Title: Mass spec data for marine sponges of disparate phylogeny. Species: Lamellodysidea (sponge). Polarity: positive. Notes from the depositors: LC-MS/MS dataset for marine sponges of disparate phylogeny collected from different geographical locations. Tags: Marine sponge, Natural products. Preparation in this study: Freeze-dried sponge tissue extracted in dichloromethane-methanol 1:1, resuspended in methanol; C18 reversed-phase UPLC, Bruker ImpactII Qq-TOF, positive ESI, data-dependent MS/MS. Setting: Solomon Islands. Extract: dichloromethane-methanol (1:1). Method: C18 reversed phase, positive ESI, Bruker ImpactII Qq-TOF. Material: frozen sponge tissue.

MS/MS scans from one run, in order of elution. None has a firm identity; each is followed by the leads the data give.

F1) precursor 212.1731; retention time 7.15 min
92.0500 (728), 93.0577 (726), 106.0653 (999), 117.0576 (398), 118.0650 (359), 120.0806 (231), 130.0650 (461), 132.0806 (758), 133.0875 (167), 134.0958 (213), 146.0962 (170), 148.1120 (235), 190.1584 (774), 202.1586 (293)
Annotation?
Unknown.

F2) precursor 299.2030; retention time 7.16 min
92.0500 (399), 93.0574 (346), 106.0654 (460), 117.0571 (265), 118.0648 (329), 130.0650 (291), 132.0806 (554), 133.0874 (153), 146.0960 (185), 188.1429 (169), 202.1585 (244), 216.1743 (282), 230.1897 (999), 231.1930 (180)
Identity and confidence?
Small ions: 92.0500 C6H6N+.

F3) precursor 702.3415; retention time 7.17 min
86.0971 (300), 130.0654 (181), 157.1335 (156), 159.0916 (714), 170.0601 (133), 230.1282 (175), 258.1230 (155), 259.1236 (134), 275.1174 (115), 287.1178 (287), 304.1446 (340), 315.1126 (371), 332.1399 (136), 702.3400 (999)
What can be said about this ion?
Small ions: 159.0916 C10H11N2+, 157.1335 C8H17N2O+, 130.0654 C9H8N+. Commonly read as 159.0916 (tryptophan immonium), 130.0654 (indole methylene), though other structures fit.

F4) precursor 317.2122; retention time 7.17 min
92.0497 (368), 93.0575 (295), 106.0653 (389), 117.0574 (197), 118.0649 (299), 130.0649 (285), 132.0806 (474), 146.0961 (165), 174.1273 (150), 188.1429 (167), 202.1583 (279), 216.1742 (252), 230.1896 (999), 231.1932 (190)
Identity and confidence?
Small ions: 106.0653 C7H8N+, 92.0497 C6H6N+.

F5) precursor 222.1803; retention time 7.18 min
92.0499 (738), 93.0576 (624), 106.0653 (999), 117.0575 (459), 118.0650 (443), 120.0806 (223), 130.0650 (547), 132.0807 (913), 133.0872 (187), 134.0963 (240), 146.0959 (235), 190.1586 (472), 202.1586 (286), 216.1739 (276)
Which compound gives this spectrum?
No confident match or formula.

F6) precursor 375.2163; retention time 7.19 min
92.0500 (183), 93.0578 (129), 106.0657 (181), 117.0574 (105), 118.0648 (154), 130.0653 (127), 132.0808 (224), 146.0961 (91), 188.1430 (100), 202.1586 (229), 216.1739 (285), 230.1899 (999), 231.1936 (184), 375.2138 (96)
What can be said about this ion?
Small ions: 130.0653 C9H8N+, 118.0648 C8H8N+, 92.0500 C6H6N+.

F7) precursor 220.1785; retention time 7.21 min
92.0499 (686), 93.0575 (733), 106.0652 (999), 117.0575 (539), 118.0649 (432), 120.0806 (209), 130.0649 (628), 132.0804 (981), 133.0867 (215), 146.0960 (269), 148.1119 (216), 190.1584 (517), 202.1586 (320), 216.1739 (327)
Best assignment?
No confident match or formula.

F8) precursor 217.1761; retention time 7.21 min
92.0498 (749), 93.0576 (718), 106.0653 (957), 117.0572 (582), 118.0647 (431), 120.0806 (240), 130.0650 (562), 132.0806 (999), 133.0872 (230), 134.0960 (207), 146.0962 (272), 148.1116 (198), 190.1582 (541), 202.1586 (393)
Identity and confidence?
No confident match or formula.

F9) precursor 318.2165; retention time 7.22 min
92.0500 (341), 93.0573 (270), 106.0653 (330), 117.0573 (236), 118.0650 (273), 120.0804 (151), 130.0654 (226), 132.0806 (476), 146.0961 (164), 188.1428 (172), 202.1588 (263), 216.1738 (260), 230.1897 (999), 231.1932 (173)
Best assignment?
Small ions: 130.0654 C9H8N+, 118.0650 C8H8N+, 106.0653 C7H8N+, 92.0500 C6H6N+. Commonly read as 130.0654 (indole methylene), though other structures fit.

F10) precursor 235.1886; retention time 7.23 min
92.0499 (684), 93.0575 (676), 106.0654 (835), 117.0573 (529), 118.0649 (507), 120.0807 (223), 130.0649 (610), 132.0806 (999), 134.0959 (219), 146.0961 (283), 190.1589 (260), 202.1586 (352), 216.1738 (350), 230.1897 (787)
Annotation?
Unknown.

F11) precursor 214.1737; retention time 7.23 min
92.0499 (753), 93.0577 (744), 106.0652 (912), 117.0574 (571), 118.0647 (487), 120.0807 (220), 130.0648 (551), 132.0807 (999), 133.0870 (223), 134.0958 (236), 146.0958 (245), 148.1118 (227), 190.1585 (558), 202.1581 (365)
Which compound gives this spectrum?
Not annotated.

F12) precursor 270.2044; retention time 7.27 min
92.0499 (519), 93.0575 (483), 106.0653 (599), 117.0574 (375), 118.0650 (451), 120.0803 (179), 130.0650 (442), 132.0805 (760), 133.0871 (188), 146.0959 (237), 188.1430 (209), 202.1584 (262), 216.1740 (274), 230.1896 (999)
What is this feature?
No confident match or formula.

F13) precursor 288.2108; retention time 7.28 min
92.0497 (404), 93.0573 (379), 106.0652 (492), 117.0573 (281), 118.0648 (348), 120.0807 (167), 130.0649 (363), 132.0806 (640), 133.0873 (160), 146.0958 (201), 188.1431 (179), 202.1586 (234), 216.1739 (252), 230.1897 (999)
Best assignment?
No annotation.

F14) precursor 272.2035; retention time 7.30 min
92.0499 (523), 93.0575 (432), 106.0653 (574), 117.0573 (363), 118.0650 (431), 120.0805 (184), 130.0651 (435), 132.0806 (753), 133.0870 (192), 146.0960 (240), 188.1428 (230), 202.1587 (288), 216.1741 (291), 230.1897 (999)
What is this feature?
Not annotated.

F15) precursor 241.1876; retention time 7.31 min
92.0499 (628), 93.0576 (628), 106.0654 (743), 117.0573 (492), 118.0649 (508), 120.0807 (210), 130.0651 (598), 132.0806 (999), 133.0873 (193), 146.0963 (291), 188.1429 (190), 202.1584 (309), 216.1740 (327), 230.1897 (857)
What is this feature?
Unknown.

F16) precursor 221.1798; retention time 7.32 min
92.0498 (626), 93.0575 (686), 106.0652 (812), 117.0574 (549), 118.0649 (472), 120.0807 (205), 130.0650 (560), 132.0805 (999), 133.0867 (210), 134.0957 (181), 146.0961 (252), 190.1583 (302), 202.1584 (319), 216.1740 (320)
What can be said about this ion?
Unknown.

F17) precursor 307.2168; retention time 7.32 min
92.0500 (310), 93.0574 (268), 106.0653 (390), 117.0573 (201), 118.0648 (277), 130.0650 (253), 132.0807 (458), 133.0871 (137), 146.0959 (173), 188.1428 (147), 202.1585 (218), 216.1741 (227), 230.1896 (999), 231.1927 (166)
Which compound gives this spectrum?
Formula candidates: C21H27N2+ (82% of fragment height). Assuming C21H27N2+: fragment formulas: 130.0650 C9H8N+, 118.0648 C8H8N+, 106.0653 C7H8N+, 92.0500 C6H6N+.

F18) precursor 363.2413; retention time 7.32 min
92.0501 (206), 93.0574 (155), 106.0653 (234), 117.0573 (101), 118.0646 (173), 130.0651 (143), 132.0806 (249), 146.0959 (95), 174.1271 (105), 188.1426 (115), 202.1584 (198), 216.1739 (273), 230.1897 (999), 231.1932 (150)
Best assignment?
Small ions: 130.0651 C9H8N+, 118.0646 C8H8N+, 106.0653 C7H8N+.

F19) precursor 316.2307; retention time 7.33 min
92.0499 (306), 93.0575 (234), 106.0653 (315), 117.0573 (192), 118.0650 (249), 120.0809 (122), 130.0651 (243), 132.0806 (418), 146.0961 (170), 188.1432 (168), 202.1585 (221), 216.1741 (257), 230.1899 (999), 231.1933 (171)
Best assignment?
Formula candidates: C17H34NO2S+ (77% of fragment height). Small ions: 106.0653 C7H8N+, 92.0499 C6H6N+.

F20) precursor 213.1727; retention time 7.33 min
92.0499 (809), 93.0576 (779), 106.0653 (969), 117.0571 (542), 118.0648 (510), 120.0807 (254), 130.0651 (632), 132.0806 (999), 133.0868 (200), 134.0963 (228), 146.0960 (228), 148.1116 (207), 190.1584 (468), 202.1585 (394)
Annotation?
Unknown.

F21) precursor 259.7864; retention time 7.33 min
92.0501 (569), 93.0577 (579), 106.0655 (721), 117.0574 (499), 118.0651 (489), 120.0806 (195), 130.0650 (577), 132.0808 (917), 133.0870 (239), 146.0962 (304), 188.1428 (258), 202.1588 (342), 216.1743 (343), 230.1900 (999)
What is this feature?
Unknown.

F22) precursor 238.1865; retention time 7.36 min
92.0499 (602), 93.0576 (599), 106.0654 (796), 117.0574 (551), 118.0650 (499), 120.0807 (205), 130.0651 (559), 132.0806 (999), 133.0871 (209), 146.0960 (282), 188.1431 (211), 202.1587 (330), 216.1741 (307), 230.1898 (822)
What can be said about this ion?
No annotation.

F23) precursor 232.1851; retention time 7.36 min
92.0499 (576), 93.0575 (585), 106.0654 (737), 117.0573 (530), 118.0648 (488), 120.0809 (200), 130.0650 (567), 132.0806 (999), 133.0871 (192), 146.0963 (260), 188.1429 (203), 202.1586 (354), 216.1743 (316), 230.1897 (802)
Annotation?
Not annotated.

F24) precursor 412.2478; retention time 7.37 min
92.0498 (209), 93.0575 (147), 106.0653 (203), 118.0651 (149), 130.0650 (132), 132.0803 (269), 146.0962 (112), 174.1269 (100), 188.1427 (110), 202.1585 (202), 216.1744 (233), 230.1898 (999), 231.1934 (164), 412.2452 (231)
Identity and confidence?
Formula candidates: C25H34NO4+ (88% of fragment height). Assuming C25H34NO4+: fragment formulas: 130.0650 C9H8N+, 118.0651 C8H8N+, 106.0653 C7H8N+, 92.0498 C6H6N+.

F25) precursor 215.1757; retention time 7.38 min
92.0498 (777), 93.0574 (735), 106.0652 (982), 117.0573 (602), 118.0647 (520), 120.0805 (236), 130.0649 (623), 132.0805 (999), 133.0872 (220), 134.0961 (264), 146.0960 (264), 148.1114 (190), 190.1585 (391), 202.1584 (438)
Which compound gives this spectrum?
Tentative composition C11H23N2O2+.

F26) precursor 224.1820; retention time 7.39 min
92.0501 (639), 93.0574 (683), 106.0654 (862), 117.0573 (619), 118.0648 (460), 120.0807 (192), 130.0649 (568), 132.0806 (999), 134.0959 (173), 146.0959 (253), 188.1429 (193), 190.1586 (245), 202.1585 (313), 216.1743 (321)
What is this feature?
Unassigned.

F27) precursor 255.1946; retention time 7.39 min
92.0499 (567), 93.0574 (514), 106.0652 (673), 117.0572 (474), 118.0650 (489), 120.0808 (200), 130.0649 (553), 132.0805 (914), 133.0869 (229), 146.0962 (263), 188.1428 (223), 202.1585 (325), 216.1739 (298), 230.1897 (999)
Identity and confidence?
No annotation.

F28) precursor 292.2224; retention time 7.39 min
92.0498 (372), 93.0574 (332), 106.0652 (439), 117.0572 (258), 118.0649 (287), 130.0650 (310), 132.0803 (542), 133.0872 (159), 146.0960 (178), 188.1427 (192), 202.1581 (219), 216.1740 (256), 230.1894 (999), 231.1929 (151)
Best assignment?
Small ions: 92.0498 C6H6N+.

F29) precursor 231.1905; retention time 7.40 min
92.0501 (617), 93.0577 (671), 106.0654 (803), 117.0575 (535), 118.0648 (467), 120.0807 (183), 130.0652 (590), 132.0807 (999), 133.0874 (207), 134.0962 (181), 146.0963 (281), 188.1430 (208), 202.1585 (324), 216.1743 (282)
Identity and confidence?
Unknown.
